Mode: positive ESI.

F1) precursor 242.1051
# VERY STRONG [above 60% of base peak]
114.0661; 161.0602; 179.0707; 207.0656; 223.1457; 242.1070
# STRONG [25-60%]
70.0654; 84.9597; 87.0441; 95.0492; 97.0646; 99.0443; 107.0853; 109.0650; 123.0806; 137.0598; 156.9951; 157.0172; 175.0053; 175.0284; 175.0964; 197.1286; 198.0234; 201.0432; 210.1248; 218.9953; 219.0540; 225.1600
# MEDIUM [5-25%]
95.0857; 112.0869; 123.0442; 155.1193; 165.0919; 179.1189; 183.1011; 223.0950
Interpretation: Fragments with one fitting formula: 165.0919 C10H13O2+, 123.0806 C8H11O+, 114.0661 C4H8N3O+, 112.0869 C5H10N3+, 109.0650 C7H9O+, 107.0853 C8H11+, 95.0857 C7H11+, 70.0654 C4H8N+. Possible markers: 70.0654 (proline immonium). No confident formula. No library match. It comes off at 43 s.

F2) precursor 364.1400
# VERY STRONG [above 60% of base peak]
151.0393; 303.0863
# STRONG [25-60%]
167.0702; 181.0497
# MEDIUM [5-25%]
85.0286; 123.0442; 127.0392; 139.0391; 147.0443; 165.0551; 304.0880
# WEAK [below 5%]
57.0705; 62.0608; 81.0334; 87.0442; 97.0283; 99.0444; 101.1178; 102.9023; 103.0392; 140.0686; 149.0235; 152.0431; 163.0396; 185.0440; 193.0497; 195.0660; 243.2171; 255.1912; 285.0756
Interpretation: Ion formula probably C18H22NO7+. It comes off at 44 s.
Assigned peaks: m/z 57.0705 C4H9+; m/z 85.0286 C4H5O2+; m/z 123.0442 C7H7O2+; m/z 127.0392 C6H7O3+; m/z 139.0391 C7H7O3+; m/z 147.0443 C9H7O2+; m/z 151.0393 C8H7O3+; m/z 165.0551 C9H9O3+; m/z 167.0702 C9H11O3+; m/z 181.0497 C9H9O4+; m/z 193.0497 C10H9O4+; m/z 285.0756 C16H13O5+ (loss of C2H9NO2); m/z 303.0863 C16H15O6+ (loss of C2H7NO)

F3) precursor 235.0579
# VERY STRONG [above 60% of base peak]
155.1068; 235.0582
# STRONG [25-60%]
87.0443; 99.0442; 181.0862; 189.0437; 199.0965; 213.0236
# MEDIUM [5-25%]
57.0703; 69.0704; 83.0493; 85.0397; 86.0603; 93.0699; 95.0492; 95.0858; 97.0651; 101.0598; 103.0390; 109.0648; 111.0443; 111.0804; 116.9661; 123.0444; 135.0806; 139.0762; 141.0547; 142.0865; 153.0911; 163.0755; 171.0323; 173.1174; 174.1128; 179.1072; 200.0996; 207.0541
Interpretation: Ion formula probably C10H12NaO5+. This ion alone may not settle the call. It comes off at 44 s.

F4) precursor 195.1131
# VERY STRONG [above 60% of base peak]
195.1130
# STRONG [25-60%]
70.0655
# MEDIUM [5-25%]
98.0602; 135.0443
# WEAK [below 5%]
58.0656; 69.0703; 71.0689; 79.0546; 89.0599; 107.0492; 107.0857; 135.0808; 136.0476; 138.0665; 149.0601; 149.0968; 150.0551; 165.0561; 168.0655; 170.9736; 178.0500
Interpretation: Tentatively O=C1C2CCCN2C(=O)C2CCCN12 or a related isomer (C10H14N2O2, [M+H]+). It comes off at 44 s.
Ranked candidates for C10H14N2O2 [M+H]+: O=C1C2CCCN2C(=O)C2CCCN12: 0.63; other: 0.37
Assigned peaks: m/z 58.0656 C3H8N+; m/z 70.0655 C4H8N+; m/z 98.0602 C5H8NO+ (loss of C5H7NO); m/z 135.0443 C8H7O2+ (loss of C2H8N2); m/z 150.0551 C8H8NO2+ (loss of C2H7N); m/z 195.1130 C10H15N2O2+ (precursor)

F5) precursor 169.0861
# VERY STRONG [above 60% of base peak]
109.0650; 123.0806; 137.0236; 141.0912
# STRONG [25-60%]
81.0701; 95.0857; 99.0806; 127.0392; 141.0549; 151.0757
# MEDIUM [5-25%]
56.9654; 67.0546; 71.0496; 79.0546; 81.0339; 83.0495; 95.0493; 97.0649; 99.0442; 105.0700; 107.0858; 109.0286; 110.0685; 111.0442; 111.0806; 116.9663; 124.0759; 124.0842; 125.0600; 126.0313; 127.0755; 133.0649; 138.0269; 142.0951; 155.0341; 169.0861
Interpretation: Likely formula C9H12O3 ([M+H]+, ion C9H13O3+). It comes off at 45 s.
Ranked candidates for C9H12O3 [M+H]+: Epoxyoxophorone, CC1(C)CC(=O)C2OC2(C)C1=O: 0.10; 8-oxaspiro[4.5]decane-7,9-dione, O=C1CC2(CCCC2)CC(=O)O1: 0.06; other: 0.84
Assigned peaks: m/z 67.0546 C5H7+; m/z 71.0496 C4H7O+ (loss of C5H6O2); m/z 79.0546 C6H7+ (loss of C3H6O3); m/z 81.0339 C5H5O+ (loss of C4H8O2); m/z 81.0701 C6H9+ (loss of C3H4O3); m/z 83.0495 C5H7O+ (loss of C4H6O2); m/z 95.0493 C6H7O+ (loss of C3H6O2); m/z 95.0857 C7H11+ (loss of C2H2O3); m/z 97.0649 C6H9O+ (loss of C3H4O2); m/z 99.0442 C5H7O2+ (loss of C4H6O); m/z 99.0806 C6H11O+ (loss of C3H2O2); m/z 105.0700 C8H9+ (loss of CH2O2 + H2O); m/z 107.0858 C8H11+ (loss of CH2O3); m/z 109.0286 C6H5O2+ (loss of C3H8O); m/z 109.0650 C7H9O+ (loss of C2H4O2); m/z 111.0442 C6H7O2+ (loss of C3H6O); m/z 111.0806 C7H11O+ (loss of C2H2O2); m/z 123.0806 C8H11O+ (loss of CH2O2); m/z 125.0600 C7H9O2+ (loss of C2H4O); m/z 126.0313 C6H6O3+•; m/z 127.0392 C6H7O3+ (loss of C3H6); m/z 127.0755 C7H11O2+ (loss of C2H2O); m/z 133.0649 C9H9O+ (loss of 2 H2O); m/z 141.0549 C7H9O3+ (loss of C2H4); m/z 141.0912 C8H13O2+ (loss of CO); m/z 151.0757 C9H11O2+ (loss of H2O); m/z 169.0861 C9H13O3+ (precursor)

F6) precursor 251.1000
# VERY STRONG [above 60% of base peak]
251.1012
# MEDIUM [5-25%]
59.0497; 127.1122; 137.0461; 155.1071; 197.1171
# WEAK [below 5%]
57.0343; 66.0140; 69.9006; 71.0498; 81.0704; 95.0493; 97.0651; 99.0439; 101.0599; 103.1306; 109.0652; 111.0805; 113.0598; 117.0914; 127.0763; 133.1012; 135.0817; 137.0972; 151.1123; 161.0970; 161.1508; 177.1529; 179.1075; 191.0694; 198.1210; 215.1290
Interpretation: Fragments with one fitting formula: 155.1071 C9H15O2+, 127.1122 C8H15O+, 127.0763 C7H11O2+, 117.0914 C6H13O2+, 113.0598 C6H9O2+, 109.0652 C7H9O+, 101.0599 C5H9O2+, 97.0651 C6H9O+, 95.0493 C6H7O+, 81.0704 C6H9+, 71.0498 C4H7O+, 59.0497 C3H7O+, 57.0343 C3H5O+. No confident formula. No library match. It comes off at 46 s.

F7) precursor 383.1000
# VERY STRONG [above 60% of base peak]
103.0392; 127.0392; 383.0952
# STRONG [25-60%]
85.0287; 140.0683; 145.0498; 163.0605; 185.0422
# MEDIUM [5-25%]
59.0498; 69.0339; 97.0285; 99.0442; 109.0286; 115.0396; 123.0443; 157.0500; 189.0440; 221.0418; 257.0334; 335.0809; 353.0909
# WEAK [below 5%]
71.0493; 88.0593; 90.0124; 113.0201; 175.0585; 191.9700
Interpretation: Losses from the precursor: CH2O to 353.0909. Fragments with one fitting formula: 127.0392 C6H7O3+, 123.0443 C7H7O2+, 115.0396 C5H7O3+, 109.0286 C6H5O2+, 103.0392 C4H7O3+, 99.0442 C5H7O2+, 97.0285 C5H5O2+, 85.0287 C4H5O2+, 71.0493 C4H7O+, 69.0339 C4H5O+, 59.0498 C3H7O+. No confident formula. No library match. It comes off at 47 s.

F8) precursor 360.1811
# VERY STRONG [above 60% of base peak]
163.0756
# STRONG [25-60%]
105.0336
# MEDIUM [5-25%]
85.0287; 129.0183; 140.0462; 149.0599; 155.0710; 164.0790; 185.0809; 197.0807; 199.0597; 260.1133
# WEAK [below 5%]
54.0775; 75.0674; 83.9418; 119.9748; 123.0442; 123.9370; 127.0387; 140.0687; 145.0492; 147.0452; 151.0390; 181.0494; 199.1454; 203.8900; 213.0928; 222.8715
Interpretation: Likely formula C20H22O5 ([M+NH4]+, ion C20H26NO5+). Likely class: Benzene and substituted derivatives. It comes off at 47 s.
Ranked candidates for C20H22O5 [M+NH4]+: Di(propylene glycol) dibenzoate, CC(COCC(C)OC(=O)c1ccccc1)OC(=O)c1ccccc1: 0.30; 2-(2-benzoyloxypropoxy)propyl benzoate, CC(COC(=O)c1ccccc1)OCC(C)OC(=O)c1ccccc1: 0.14; 3-(3-benzoyloxypropoxy)propyl benzoate, O=C(OCCCOCCCOC(=O)c1ccccc1)c1ccccc1: 0.08; 2-(1-benzoyloxypropan-2-yloxy)propyl benzoate, CC(COC(=O)c1ccccc1)OC(C)COC(=O)c1ccccc1: 0.07; other: 0.41
Assigned peaks: m/z 85.0287 C4H5O2+; m/z 105.0336 C7H5O+; m/z 123.0442 C7H7O2+; m/z 129.0183 C5H5O4+; m/z 140.0462 C7H8O3+•; m/z 145.0492 C6H9O4+; m/z 149.0599 C9H9O2+; m/z 155.0710 C8H11O3+; m/z 163.0756 C10H11O2+; m/z 181.0494 C9H9O4+; m/z 185.0809 C9H13O4+; m/z 197.0807 C10H13O4+; m/z 199.0597 C9H11O5+

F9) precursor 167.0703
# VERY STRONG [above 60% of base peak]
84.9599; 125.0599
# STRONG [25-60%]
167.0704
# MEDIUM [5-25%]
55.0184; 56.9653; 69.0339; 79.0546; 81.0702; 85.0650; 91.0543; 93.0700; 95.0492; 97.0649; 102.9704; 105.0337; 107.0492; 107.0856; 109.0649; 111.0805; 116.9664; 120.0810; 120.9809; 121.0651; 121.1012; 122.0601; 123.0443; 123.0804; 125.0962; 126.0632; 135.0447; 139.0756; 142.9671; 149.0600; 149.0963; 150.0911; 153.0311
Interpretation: Losses from the precursor: H2O to 149.0600, CO to 139.0756, C2H2O to 125.0599, CH2O2 to 121.0651. Fragments with one fitting formula: 125.0599 C7H9O2+, 123.0443 C7H7O2+, 121.0651 C8H9O+, 111.0805 C7H11O+, 109.0649 C7H9O+, 107.0856 C8H11+, 97.0649 C6H9O+, 93.0700 C7H9+, 91.0543 C7H7+, 85.0650 C5H9O+, 81.0702 C6H9+, 79.0546 C6H7+, 69.0339 C4H5O+, 55.0184 C3H3O+. No confident formula. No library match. It comes off at 48 s.

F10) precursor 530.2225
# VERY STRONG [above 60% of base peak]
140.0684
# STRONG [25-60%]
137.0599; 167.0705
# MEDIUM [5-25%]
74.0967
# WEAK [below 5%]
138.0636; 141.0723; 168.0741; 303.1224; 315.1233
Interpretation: The ion is C24H36NO12+. This scan alone may not settle the call. Some main peaks are unassigned, so the spectrum may be mixed. It comes off at 49 s.

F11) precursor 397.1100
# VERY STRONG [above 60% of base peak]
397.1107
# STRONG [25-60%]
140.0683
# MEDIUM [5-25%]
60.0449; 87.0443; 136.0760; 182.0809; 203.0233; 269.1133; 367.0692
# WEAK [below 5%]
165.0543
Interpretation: Ion formula probably C16H22NaO10+. This scan alone may not settle the call. It comes off at 49 s.

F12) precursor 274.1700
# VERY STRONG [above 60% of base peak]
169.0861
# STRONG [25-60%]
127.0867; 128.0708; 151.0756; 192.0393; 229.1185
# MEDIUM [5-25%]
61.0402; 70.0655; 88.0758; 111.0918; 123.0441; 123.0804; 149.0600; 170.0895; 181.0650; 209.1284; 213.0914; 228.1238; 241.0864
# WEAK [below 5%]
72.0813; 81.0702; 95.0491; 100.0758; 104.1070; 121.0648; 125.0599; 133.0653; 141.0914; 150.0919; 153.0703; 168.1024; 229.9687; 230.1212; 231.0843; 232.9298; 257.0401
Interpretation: Fragments with one fitting formula: 127.0867 C6H11N2O+, 111.0918 C6H11N2+, 88.0758 C4H10NO+, 70.0655 C4H8N+. No confident formula. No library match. It comes off at 49 s.

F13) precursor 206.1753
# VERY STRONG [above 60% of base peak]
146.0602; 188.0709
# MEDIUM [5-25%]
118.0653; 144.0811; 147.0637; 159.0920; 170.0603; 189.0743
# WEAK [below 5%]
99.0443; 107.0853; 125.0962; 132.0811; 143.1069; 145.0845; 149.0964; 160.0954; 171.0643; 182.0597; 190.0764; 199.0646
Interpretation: Ion formula probably C10H24NO3+. This scan alone may not settle the call. Some main peaks are unassigned, so the spectrum may be mixed. It comes off at 51 s.

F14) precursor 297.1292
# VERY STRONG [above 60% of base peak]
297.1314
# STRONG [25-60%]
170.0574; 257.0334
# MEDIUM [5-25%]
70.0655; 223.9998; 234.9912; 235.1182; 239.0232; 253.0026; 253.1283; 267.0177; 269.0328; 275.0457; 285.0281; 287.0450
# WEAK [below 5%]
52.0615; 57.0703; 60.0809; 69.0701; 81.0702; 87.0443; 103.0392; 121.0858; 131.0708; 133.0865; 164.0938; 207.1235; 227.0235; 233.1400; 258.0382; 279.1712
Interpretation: Fragments with one fitting formula: 133.0865 C6H13O3+, 131.0708 C6H11O3+, 121.0858 C5H13O3+, 103.0392 C4H7O3+, 87.0443 C4H7O2+, 81.0702 C6H9+, 70.0655 C4H8N+. No confident formula. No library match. It comes off at 51 s.

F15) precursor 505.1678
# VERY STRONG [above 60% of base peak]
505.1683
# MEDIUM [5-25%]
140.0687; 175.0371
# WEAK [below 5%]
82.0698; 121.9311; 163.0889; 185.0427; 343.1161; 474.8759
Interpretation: Likely formula C23H30O11 ([M+Na]+, ion C23H30NaO11+). It comes off at 52 s.
Ranked candidates for C23H30O11 [M+Na]+: COc1cc(C(CO)C(O)c2ccc(OC3OC(CO)C(O)C(O)C3O)c(OC)c2)ccc1O: 0.15; other: 0.85
Assigned peaks: m/z 175.0371 C8H8NaO3+; m/z 185.0427 C6H10NaO5+; m/z 343.1161 C17H20NaO6+; m/z 505.1683 C23H30NaO11+ (precursor)

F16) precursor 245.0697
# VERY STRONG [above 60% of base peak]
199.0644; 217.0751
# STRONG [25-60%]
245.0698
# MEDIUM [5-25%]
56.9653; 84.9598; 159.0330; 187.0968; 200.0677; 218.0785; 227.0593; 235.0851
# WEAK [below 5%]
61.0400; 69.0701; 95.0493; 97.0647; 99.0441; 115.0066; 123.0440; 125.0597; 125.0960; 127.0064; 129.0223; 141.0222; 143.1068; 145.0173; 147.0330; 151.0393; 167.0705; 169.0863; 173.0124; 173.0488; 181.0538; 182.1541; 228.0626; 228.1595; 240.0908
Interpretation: Reads as metal adduct ion. It comes off at 52 s.

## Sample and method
Organism or sample type: Homo sapiens
MS platform: Q Exactive
Sample metadata: time: day 14; method: C18 reverse phase, positive ESI, Q Exactive; extract: ethanol-water (9:1); material: oral cavity swab
Tags: SEED, untargeted metabolomics, fecal
